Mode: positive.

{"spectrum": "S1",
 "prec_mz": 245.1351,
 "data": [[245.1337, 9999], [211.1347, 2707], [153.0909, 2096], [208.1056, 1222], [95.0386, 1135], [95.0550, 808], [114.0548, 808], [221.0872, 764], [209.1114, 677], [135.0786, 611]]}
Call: No annotation. RT = 1.8 min
